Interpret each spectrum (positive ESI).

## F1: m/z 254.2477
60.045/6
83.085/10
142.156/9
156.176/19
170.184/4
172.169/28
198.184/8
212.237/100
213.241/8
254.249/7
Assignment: Ion C16H32NO+, likely [M+H]+ of C16H31NO; structure open. Confidence 0.71. RT = 7.7 min.
Peak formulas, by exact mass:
  60.045: C2H6NO+
  83.085: C6H11+
  172.169: C10H22NO+ loss of C6H10
  198.184: C12H24NO+ loss of C4H8
  212.237: C14H30N+ loss of C2H2O
  254.249: C16H32NO+ (precursor)

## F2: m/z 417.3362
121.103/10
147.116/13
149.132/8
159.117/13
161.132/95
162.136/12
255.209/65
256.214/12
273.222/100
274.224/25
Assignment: Composition C27H45O3+; not identified further. Possibly formed in the source. Confidence 0.95. RT = 6.6 min.
Peak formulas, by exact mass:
  147.116: C11H15+
  149.132: C11H17+
  161.132: C12H17+
  255.209: C19H27+

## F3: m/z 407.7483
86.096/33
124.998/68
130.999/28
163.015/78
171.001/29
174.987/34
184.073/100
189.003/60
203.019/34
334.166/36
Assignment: Small ions: 86.096 C5H12N+. No confident formula. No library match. RT = 13.2 min

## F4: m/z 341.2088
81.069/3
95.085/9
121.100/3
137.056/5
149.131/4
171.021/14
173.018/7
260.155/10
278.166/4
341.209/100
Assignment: Best ion formula, uncertain: C20H30NaO3+. RT = 6.8 min

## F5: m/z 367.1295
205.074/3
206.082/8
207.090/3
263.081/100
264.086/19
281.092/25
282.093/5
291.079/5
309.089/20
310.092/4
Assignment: Ion C20H19N2O5+, likely [M+H]+ of C20H18N2O5; structure open. Confidence 0.80. RT = 5.1 min.
Peak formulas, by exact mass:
  263.081: C16H11N2O2+

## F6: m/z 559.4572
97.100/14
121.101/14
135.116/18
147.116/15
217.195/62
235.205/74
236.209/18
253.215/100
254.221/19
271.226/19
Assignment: Best ion formula, uncertain: C32H63O7+. Confidence 0.53. RT = 7.2 min.
Peak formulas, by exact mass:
  97.100: C7H13+
  121.101: C9H13+
  135.116: C10H15+
  147.116: C11H15+
  217.195: C16H25+
  235.205: C16H27O+
  253.215: C16H29O2+
  271.226: C16H31O3+
Ranked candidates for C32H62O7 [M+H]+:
  O=C(O)CCCCCCCCC(O)CCCCCCOC(=O)CCCCCCCCC(O)CCCCCCO: 7%
  O=C(O)CCCCCCCCC(CCCCCCO)OC(=O)CCCCCCCCC(O)CCCCCCO: 6%
  none of these: 87%

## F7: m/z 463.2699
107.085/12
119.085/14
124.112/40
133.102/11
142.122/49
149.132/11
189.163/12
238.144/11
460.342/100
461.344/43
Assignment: Small ions: 149.132 C11H17+, 142.122 C8H16NO+, 124.112 C8H14N+, 119.085 C9H11+, 107.085 C8H11+. No confident formula. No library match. RT = 5.4 min

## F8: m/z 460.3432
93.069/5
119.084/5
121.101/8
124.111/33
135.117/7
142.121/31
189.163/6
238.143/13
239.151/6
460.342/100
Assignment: Best ion formula, uncertain: C28H46NO4+. Confidence 0.53. RT = 5.4 min.
Peak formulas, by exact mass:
  93.069: C7H9+
  119.084: C9H11+
  121.101: C9H13+
  124.111: C8H14N+
  142.121: C8H16NO+
  189.163: C14H21+
  238.143: C13H20NO3+
  239.151: C13H21NO3+•
  460.342: C28H46NO4+ (precursor)

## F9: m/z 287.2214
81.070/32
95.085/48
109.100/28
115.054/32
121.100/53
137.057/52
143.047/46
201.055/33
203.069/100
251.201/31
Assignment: Composition C16H31O4+; not identified further. RT = 5.4 min

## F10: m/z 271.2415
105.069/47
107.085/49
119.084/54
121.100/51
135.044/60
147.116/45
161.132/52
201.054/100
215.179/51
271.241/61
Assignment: Best ion formula, uncertain: C20H31+. This ion alone may not settle the call. Confidence 0.79. RT = 5.7 min.
Peak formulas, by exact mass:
  105.069: C8H9+
  107.085: C8H11+
  119.084: C9H11+
  121.100: C9H13+
  147.116: C11H15+
  161.132: C12H17+
  215.179: C16H23+ loss of C4H8
  271.241: C20H31+ (precursor)

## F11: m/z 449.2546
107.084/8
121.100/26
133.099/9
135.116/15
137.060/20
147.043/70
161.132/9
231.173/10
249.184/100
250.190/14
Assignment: Ion C25H37O7+, likely [M+H]+ of C25H36O7; structure open. Confidence 0.80. RT = 6.4 min.
Peak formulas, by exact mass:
  107.084: C8H11+
  121.100: C9H13+
  135.116: C10H15+
  147.043: C9H7O2+
  161.132: C12H17+
  231.173: C16H23O+
  249.184: C16H25O2+

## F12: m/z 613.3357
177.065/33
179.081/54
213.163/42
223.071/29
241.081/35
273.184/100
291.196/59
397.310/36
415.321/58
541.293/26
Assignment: No confident formula. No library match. RT = 5.1 min

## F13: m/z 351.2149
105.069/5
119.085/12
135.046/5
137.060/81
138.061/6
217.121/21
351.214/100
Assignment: Small ions: 137.060 C8H9O2+, 119.085 C9H11+, 105.069 C8H9+. Tentative formulas, best first: C20H31O5+ 0.18. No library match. RT = 6.4 min

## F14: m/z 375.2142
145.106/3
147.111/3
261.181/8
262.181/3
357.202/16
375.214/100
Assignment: Ion C20H32NaO5+, likely [M+Na]+ of C20H32O5; structure open. Confidence 0.77. RT = 4.9 min.
Peak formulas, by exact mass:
  261.181: C15H26NaO2+
  357.202: C20H30NaO4+ loss of H2O
  375.214: C20H32NaO5+ (precursor)
Ranked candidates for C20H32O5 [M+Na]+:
  Prostaglandin E2, CCCCCC(O)C=CC1C(O)CC(=O)C1CC=CCCCC(=O)O: 34%
  PGI2, CCCCCC(O)C=CC1C(O)CC2OC(=CCCCC(=O)O)CC21: 8%
  PGD2 (LMFA03010004), CCCCCC(O)C=CC1C(=O)CC(O)C1CC=CCCCC(=O)O: 5%
  none of these: 53%

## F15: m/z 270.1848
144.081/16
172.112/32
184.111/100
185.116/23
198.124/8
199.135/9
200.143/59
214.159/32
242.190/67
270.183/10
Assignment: Ion C18H24NO+, likely [M+H]+ of C18H23NO; structure open. Confidence 0.85. RT = 7.5 min.
Peak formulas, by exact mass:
  144.081: C10H10N+
  184.111: C13H14N+ loss of C5H10O
  200.143: C14H18N+ loss of C4H6O
  214.159: C15H20N+ loss of C3H4O
  242.190: C17H24N+ loss of CO
  270.183: C18H24NO+ (precursor)

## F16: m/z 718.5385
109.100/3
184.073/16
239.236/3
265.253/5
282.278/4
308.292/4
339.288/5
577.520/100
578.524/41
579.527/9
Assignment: Composition C39H77NO8P+; not identified further. RT = 13.1 min

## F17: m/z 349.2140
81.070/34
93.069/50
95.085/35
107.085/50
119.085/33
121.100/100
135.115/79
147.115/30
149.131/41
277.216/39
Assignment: Small ions: 149.131 C11H17+, 147.115 C11H15+, 135.115 C10H15+, 121.100 C9H13+, 119.085 C9H11+, 107.085 C8H11+, 95.085 C7H11+, 93.069 C7H9+, 81.070 C6H9+. No confident formula. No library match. RT = 5.8 min

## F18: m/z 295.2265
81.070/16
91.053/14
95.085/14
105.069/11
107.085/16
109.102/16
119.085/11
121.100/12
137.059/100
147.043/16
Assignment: Ion C18H31O3+, likely [M+H]+ of C18H30O3; structure open. Confidence 0.82. RT = 6.2 min.
Peak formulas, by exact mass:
  81.070: C6H9+
  91.053: C7H7+
  95.085: C7H11+
  105.069: C8H9+
  107.085: C8H11+
  109.102: C8H13+
  119.085: C9H11+
  121.100: C9H13+
  137.059: C8H9O2+

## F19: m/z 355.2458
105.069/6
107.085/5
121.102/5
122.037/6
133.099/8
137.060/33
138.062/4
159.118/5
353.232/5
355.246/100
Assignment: Small ions: 137.060 C8H9O2+, 107.085 C8H11+, 105.069 C8H9+. Tentative formulas, best first: C20H35O5+ 0.16. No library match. RT = 5.1 min

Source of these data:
Source given for the study: food metagenome
Acquired on: maXis
Material: food
Extract: ethanol-water
Method: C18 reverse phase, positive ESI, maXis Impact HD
Title: GFOP - Food - Plate1-26;28
Accession: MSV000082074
